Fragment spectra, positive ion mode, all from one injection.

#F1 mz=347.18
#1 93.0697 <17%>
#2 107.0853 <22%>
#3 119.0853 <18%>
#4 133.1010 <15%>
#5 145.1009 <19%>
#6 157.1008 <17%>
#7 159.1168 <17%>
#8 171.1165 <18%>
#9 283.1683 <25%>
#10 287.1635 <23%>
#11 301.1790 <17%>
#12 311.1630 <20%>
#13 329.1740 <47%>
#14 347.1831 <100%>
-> Low-mass fragments fit 171.1165 C13H15+, 159.1168 C12H15+, 157.1008 C12H13+, 119.0853 C9H11+, 107.0853 C8H11+, 93.0697 C7H9+. Retention time: 8.6 min.

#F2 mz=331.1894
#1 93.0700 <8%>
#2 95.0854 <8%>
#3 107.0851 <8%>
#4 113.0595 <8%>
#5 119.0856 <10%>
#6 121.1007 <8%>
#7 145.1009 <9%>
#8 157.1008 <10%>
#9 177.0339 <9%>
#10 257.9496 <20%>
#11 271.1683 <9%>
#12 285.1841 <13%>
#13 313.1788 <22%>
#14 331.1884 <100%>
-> Low-mass fragments fit 157.1008 C12H13+, 121.1007 C9H13+, 119.0856 C9H11+, 113.0595 C6H9O2+, 107.0851 C8H11+, 95.0854 C7H11+, 93.0700 C7H9+. Retention time: 8.6 min.

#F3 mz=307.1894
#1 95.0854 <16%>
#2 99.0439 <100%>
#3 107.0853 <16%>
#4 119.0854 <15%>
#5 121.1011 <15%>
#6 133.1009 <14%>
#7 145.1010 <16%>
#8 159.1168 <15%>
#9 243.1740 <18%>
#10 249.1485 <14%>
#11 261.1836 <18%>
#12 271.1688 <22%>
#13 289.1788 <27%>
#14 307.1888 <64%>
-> Low-mass fragments fit 159.1168 C12H15+, 121.1011 C9H13+, 119.0854 C9H11+, 107.0853 C8H11+, 99.0439 C5H7O2+, 95.0854 C7H11+. Retention time: 8.7 min.

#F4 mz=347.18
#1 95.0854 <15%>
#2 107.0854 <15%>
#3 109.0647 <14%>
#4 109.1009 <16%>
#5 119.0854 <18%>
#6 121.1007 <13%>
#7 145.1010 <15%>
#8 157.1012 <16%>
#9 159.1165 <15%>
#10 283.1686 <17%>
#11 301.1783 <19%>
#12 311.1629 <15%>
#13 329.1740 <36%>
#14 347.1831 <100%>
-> Low-mass fragments fit 159.1165 C12H15+, 157.1012 C12H13+, 121.1007 C9H13+, 119.0854 C9H11+, 109.1009 C8H13+, 109.0647 C7H9O+, 107.0854 C8H11+, 95.0854 C7H11+. Retention time: 8.7 min.

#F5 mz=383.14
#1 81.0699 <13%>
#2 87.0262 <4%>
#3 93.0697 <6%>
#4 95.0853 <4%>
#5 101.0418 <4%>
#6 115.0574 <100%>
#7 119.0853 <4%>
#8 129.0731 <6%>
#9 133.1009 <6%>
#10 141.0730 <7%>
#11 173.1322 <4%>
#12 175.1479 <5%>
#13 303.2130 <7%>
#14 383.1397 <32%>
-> Low-mass fragments fit 93.0697 C7H9+, 81.0699 C6H9+. Retention time: 8.8 min.

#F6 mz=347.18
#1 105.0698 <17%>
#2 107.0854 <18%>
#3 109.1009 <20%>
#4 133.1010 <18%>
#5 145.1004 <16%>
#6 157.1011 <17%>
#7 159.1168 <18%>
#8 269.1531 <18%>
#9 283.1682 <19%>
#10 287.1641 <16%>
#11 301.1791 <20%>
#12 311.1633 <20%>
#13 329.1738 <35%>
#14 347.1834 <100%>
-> Low-mass fragments fit 159.1168 C12H15+, 157.1011 C12H13+, 109.1009 C8H13+, 107.0854 C8H11+, 105.0698 C8H9+. Retention time: 8.8 min.

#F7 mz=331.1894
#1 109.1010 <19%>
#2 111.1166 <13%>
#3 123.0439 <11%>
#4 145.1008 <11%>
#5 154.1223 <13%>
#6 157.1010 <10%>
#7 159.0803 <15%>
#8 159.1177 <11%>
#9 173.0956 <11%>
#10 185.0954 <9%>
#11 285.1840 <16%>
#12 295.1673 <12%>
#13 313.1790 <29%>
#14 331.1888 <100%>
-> Low-mass fragments fit 157.1010 C12H13+, 154.1223 C9H16NO+, 123.0439 C7H7O2+, 111.1166 C8H15+, 109.1010 C8H13+. Retention time: 8.9 min.

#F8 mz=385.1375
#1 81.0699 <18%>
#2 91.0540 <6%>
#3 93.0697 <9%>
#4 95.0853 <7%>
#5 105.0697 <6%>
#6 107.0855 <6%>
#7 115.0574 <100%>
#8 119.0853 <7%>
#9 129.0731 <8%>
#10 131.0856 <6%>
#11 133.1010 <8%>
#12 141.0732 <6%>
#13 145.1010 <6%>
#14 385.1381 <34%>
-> Low-mass fragments fit 131.0856 C10H11+, 119.0853 C9H11+, 107.0855 C8H11+, 105.0697 C8H9+, 95.0853 C7H11+, 93.0697 C7H9+, 91.0540 C7H7+, 81.0699 C6H9+. Retention time: 8.9 min.

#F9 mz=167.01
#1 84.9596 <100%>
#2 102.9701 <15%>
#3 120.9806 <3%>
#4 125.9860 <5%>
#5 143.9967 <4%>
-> Likely calcium adduct ion: CaC3H8N2O2Na+. Retention time: 9.2 min.

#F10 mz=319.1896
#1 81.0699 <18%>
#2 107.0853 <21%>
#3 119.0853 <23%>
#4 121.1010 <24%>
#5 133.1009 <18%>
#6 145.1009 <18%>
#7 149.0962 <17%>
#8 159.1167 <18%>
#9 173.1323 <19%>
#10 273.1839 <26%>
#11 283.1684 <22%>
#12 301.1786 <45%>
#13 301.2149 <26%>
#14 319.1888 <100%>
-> Low-mass fragments fit 173.1323 C13H17+, 159.1167 C12H15+, 149.0962 C10H13O+, 121.1010 C9H13+, 119.0853 C9H11+, 107.0853 C8H11+, 81.0699 C6H9+. Retention time: 9.4 min.

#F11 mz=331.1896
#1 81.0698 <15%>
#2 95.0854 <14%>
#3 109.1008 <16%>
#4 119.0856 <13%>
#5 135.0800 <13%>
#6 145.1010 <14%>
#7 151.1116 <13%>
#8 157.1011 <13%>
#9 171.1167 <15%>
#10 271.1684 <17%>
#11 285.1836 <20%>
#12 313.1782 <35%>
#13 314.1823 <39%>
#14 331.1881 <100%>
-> Low-mass fragments fit 171.1167 C13H15+, 157.1011 C12H13+, 151.1116 C10H15O+, 135.0800 C9H11O+, 119.0856 C9H11+, 109.1008 C8H13+, 95.0854 C7H11+, 81.0698 C6H9+. Retention time: 9.5 min.

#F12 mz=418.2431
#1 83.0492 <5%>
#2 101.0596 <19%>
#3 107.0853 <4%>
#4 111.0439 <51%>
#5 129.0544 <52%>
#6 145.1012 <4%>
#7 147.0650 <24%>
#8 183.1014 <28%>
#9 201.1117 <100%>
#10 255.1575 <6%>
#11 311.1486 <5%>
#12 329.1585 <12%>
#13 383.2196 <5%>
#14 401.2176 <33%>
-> Low-mass fragments fit 147.0650 C6H11O4+, 129.0544 C6H9O3+, 111.0439 C6H7O2+, 101.0596 C5H9O2+, 83.0492 C5H7O+. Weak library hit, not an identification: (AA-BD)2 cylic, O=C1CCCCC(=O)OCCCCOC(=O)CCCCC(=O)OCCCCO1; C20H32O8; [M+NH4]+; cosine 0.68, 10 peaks. Retention time: 9.5 min.

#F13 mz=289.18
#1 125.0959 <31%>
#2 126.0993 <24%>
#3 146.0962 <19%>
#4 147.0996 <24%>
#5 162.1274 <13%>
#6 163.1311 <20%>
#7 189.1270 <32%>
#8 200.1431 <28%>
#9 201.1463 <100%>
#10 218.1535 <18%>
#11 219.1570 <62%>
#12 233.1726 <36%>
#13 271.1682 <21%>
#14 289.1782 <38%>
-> Low-mass fragments fit 125.0959 C8H13O+. Retention time: 9.8 min.

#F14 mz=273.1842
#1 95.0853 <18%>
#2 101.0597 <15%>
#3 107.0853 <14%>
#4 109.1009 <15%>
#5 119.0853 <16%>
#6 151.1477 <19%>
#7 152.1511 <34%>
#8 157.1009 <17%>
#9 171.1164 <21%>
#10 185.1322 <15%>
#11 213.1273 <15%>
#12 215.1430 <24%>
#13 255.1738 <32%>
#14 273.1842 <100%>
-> Low-mass fragments fit 171.1164 C13H15+, 157.1009 C12H13+, 151.1477 C11H19+, 119.0853 C9H11+, 109.1009 C8H13+, 107.0853 C8H11+, 101.0597 C5H9O2+, 95.0853 C7H11+. Retention time: 9.8 min.

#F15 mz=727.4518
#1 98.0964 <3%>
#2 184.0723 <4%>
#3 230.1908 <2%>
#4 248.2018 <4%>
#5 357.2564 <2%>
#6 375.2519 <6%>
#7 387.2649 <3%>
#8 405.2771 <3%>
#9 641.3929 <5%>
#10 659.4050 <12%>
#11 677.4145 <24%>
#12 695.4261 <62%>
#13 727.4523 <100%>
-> Low-mass fragments fit 98.0964 C6H12N+. Retention time: 9.9 min.

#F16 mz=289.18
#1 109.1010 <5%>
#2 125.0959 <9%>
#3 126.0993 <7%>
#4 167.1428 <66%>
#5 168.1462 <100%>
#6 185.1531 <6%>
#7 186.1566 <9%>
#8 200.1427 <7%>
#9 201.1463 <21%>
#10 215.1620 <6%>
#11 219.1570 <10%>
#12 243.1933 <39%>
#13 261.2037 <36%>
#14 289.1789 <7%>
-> Low-mass fragments fit 167.1428 C11H19O+, 125.0959 C8H13O+. Retention time: 9.9 min.

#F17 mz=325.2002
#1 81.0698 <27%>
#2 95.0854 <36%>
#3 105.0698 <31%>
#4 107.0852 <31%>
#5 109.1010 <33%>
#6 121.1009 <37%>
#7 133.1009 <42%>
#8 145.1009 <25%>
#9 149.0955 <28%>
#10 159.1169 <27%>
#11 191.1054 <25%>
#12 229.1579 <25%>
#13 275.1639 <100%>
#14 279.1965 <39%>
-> Low-mass fragments fit 159.1169 C12H15+, 149.0955 C10H13O+, 121.1009 C9H13+, 109.1010 C8H13+, 107.0852 C8H11+, 105.0698 C8H9+, 95.0854 C7H11+, 81.0698 C6H9+. Retention time: 10.0 min.

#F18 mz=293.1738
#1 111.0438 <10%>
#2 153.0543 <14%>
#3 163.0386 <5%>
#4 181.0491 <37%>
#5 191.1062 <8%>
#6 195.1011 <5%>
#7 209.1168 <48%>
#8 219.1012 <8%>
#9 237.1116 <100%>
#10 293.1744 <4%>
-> Low-mass fragments fit 153.0543 C8H9O3+, 111.0438 C6H7O2+. Retention time: 10.0 min.

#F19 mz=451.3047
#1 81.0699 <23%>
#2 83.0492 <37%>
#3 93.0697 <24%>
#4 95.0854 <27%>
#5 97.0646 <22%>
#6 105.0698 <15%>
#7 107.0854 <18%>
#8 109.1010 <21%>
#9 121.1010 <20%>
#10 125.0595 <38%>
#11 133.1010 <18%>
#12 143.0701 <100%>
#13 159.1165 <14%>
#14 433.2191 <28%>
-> Low-mass fragments fit 159.1165 C12H15+, 143.0701 C7H11O3+, 125.0595 C7H9O2+, 121.1010 C9H13+, 109.1010 C8H13+, 107.0854 C8H11+, 105.0698 C8H9+, 97.0646 C6H9O+, 95.0854 C7H11+, 93.0697 C7H9+, 83.0492 C5H7O+, 81.0699 C6H9+. Retention time: 10.2 min.

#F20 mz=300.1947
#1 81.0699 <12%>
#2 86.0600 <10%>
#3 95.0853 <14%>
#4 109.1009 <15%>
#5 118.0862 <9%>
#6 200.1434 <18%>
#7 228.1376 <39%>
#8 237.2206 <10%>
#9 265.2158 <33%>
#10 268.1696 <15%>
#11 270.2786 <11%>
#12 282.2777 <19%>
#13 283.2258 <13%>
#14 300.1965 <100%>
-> Low-mass fragments fit 118.0862 C5H12NO2+, 109.1009 C8H13+, 95.0853 C7H11+, 86.0600 C4H8NO+, 81.0699 C6H9+. Retention time: 10.4 min.

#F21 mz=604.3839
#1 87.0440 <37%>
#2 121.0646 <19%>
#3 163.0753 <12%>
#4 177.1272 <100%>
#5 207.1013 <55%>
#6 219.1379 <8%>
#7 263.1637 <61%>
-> Low-mass fragments fit 121.0646 C8H9O+, 87.0440 C4H7O2+. Retention time: 10.7 min.

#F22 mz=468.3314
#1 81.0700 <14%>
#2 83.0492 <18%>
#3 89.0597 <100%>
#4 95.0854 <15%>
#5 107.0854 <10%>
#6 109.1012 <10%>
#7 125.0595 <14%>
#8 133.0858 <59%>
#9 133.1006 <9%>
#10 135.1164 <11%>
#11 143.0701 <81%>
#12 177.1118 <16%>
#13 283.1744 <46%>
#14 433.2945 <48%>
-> Low-mass fragments fit 143.0701 C7H11O3+, 135.1164 C10H15+, 125.0595 C7H9O2+, 109.1012 C8H13+, 107.0854 C8H11+, 95.0854 C7H11+, 89.0597 C4H9O2+, 83.0492 C5H7O+, 81.0700 C6H9+. Retention time: 10.8 min.

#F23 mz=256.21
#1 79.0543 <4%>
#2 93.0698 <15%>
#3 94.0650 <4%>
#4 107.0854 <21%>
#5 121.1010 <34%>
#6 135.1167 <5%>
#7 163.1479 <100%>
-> Not annotated. Retention time: 10.8 min.

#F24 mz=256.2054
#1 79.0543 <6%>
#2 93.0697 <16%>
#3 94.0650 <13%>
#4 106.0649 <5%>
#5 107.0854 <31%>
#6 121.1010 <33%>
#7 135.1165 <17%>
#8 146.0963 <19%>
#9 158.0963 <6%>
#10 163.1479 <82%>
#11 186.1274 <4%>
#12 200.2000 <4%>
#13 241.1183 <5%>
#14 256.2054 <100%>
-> Low-mass fragments fit 163.1479 C12H19+, 158.0963 C11H12N+, 146.0963 C10H12N+, 135.1165 C10H15+, 121.1010 C9H13+, 107.0854 C8H11+, 106.0649 C7H8N+, 94.0650 C6H8N+, 93.0697 C7H9+, 79.0543 C6H7+. Retention time: 10.9 min.

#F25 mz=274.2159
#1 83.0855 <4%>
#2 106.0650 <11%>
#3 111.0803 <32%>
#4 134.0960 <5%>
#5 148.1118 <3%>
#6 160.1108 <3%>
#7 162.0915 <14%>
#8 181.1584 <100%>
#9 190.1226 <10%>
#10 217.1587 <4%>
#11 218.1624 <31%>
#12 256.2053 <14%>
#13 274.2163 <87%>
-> Low-mass fragments fit 111.0803 C7H11O+, 106.0650 C7H8N+. Retention time: 11.0 min.

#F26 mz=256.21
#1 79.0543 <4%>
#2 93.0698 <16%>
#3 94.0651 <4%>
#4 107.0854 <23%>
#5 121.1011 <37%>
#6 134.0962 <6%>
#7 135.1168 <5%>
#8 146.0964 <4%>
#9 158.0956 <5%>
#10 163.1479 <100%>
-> No annotation. Retention time: 11.0 min.

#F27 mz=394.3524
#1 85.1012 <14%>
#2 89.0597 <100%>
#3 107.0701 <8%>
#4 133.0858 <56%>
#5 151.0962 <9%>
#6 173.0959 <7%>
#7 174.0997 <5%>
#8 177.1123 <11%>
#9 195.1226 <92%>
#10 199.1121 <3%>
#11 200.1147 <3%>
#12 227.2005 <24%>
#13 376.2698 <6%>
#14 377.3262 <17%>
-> Low-mass fragments fit 107.0701 C4H11O3+, 89.0597 C4H9O2+, 85.1012 C6H13+. Retention time: 11.0 min.

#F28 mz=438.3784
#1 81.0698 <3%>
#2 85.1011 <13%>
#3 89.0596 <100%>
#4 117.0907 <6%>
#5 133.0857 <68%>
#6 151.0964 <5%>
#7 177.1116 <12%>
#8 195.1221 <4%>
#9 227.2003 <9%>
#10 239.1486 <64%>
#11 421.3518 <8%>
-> Low-mass fragments fit 151.0964 C6H15O4+, 117.0907 C6H13O2+, 89.0596 C4H9O2+, 85.1011 C6H13+. Retention time: 11.0 min.

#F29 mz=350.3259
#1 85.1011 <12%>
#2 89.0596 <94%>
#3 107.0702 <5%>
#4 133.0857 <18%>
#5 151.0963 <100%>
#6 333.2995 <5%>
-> Low-mass fragments fit 151.0963 C6H15O4+, 89.0596 C4H9O2+, 85.1011 C6H13+. Retention time: 11.1 min.
